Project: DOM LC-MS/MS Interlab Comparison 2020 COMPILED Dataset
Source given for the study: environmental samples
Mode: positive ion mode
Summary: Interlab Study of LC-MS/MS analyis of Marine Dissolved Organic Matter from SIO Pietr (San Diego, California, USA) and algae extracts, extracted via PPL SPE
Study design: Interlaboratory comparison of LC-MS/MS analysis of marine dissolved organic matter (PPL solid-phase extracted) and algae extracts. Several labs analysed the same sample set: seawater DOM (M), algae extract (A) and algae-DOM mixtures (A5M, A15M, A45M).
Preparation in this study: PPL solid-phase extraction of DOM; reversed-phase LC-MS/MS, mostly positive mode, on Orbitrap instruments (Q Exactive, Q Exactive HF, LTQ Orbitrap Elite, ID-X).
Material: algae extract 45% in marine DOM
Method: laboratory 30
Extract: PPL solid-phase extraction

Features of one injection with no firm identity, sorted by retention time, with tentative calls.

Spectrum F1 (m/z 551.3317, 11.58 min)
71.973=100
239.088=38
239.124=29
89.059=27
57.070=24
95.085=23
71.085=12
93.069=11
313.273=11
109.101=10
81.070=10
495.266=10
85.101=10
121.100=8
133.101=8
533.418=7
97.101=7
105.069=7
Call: Low-mass fragments fit 133.101 C10H13+, 109.101 C8H13+, 105.069 C8H9+, 97.101 C7H13+, 95.085 C7H11+, 93.069 C7H9+, 89.059 C4H9O2+, 85.101 C6H13+, 81.070 C6H9+, 71.085 C5H11+, 57.070 C4H9+. Possible markers: 89.059 (polyethylene glycol unit).

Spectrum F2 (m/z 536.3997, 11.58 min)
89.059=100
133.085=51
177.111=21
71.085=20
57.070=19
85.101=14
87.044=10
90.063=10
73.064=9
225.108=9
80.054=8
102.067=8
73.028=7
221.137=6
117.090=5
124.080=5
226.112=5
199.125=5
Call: Low-mass fragments fit 133.085 C6H13O3+, 117.090 C6H13O2+, 89.059 C4H9O2+, 87.044 C4H7O2+, 85.101 C6H13+, 73.064 C4H9O+, 73.028 C3H5O2+, 71.085 C5H11+, 57.070 C4H9+. Possible markers: 133.085 (polyethylene glycol unit), 89.059 (polyethylene glycol unit).

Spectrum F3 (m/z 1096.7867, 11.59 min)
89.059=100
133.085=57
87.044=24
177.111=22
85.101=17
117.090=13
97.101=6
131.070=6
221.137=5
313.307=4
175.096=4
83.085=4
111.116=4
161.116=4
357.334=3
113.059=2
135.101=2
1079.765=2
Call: Tentatively CCCCCCCCCCCCCCCCOCCOCCOCCOCCOCCOCCOCCOCCOCCOCCOCCOCCOCCOCCOCCOCCOCCOCCOCCO or a related isomer (C54H110O20, [M+NH4]+).
Structure candidates for C54H110O20 [M+NH4]+, most likely first: CCCCCCCCCCCCCCCCOCCOCCOCCOCCOCCOCCOCCOCCOCCOCCOCCOCCOCCOCCOCCOCCOCCOCCOCCO 0.36; other 0.64
Fragment ions: 85.101 = C6H13+; 87.044 = C4H7O2+; 89.059 = C4H9O2+; 97.101 = C7H13+; 117.090 = C6H13O2+; 131.070 = C6H11O3+; 133.085 = C6H13O3+; 175.096 = C8H15O4+; 177.111 = C8H17O4+; 221.137 = C10H21O5+

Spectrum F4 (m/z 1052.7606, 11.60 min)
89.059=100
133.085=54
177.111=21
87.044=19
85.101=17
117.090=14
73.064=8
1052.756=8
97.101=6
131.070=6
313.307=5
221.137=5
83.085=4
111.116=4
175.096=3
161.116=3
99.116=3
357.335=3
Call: Tentatively CCCCCCCCCCCCCCCCOCCOCCOCCOCCOCCOCCOCCOCCOCCOCCOCCOCCOCCOCCOCCOCCOCCOCCO or a related isomer (C52H106O19, [M+NH4]+).
Structure candidates for C52H106O19 [M+NH4]+, most likely first: CCCCCCCCCCCCCCCCOCCOCCOCCOCCOCCOCCOCCOCCOCCOCCOCCOCCOCCOCCOCCOCCOCCOCCO 0.68; other 0.32
Fragment ions: 73.064 = C4H9O+; 83.085 = C6H11+; 85.101 = C6H13+; 87.044 = C4H7O2+; 89.059 = C4H9O2+; 97.101 = C7H13+; 117.090 = C6H13O2+; 131.070 = C6H11O3+; 133.085 = C6H13O3+; 177.111 = C8H17O4+; 221.137 = C10H21O5+; 313.307 = C20H41O2+; 1052.756 = C52H110NO19+ (precursor)

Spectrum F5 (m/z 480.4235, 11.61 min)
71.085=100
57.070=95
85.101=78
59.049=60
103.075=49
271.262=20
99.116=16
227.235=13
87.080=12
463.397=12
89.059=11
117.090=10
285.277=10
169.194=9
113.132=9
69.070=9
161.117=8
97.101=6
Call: Tentatively CCCCCCCCCCCCCOCC(C)OCC(C)OCC(C)OCCOCCO or a related isomer (C26H54O6, [M+NH4]+). Likely class: Organooxygen compounds.
Structure candidates for C26H54O6 [M+NH4]+, most likely first: CCCCCCCCCCCCCOCC(C)OCC(C)OCC(C)OCCOCCO 0.26; CCCCCCCCCCCCCCOCC(C)OCC(C)OCCOCCOCCO 0.05; other 0.69
Fragment ions: 57.070 = C4H9+; 59.049 = C3H7O+; 69.070 = C5H9+; 71.085 = C5H11+; 85.101 = C6H13+; 87.080 = C5H11O+; 97.101 = C7H13+; 99.116 = C7H15+; 103.075 = C5H11O2+; 113.132 = C8H17+; 117.090 = C6H13O2+; 161.117 = C8H17O3+; 169.194 = C12H25+; 227.235 = C15H31O+; 463.397 = C26H55O6+ (NH3 lost)

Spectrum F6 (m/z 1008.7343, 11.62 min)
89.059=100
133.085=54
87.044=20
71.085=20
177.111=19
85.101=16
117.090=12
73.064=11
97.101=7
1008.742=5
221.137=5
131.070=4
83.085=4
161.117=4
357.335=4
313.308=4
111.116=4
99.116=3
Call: Tentatively CCCCCCCCCCCCCCCCOCCOCCOCCOCCOCCOCCOCCOCCOCCOCCOCCOCCOCCOCCOCCOCCOCCO or a related isomer (C50H102O18, [M+NH4]+).
Structure candidates for C50H102O18 [M+NH4]+, most likely first: CCCCCCCCCCCCCCCCOCCOCCOCCOCCOCCOCCOCCOCCOCCOCCOCCOCCOCCOCCOCCOCCOCCO 0.55; other 0.45
Fragment ions: 71.085 = C5H11+; 73.064 = C4H9O+; 83.085 = C6H11+; 85.101 = C6H13+; 87.044 = C4H7O2+; 89.059 = C4H9O2+; 97.101 = C7H13+; 117.090 = C6H13O2+; 131.070 = C6H11O3+; 133.085 = C6H13O3+; 161.117 = C8H17O3+; 177.111 = C8H17O4+; 221.137 = C10H21O5+; 1008.742 = C50H106NO18+ (precursor)

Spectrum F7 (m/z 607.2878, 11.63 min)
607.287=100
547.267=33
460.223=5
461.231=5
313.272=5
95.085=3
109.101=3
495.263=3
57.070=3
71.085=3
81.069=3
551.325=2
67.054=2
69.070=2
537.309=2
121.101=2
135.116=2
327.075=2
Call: Best ion formula, uncertain: C36H39N4O5+.
Fragment ions: 57.070 = C4H9+; 67.054 = C5H7+; 69.070 = C5H9+; 71.085 = C5H11+; 81.069 = C6H9+; 95.085 = C7H11+; 109.101 = C8H13+; 135.116 = C10H15+; 327.075 = C20H11N2O3+; 461.231 = C30H29N4O+; 547.267 = C34H35N4O3+ (C2H4O2 lost); 607.287 = C36H39N4O5+ (precursor)

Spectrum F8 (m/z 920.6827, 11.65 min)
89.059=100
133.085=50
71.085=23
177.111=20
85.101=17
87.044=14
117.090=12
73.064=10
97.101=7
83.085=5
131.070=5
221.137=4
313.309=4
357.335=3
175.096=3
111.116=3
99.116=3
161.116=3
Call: Tentatively CCCCCCCCCCCCCCCCOCCOCCOCCOCCOCCOCCOCCOCCOCCOCCOCCOCCOCCOCCOCCO or a related isomer (C46H94O16, [M+NH4]+). Likely class: Organooxygen compounds.
Structure candidates for C46H94O16 [M+NH4]+, most likely first: CCCCCCCCCCCCCCCCOCCOCCOCCOCCOCCOCCOCCOCCOCCOCCOCCOCCOCCOCCOCCO 0.37; other 0.63
Fragment ions: 71.085 = C5H11+; 73.064 = C4H9O+; 83.085 = C6H11+; 85.101 = C6H13+; 87.044 = C4H7O2+; 89.059 = C4H9O2+; 97.101 = C7H13+; 117.090 = C6H13O2+; 131.070 = C6H11O3+; 133.085 = C6H13O3+; 177.111 = C8H17O4+
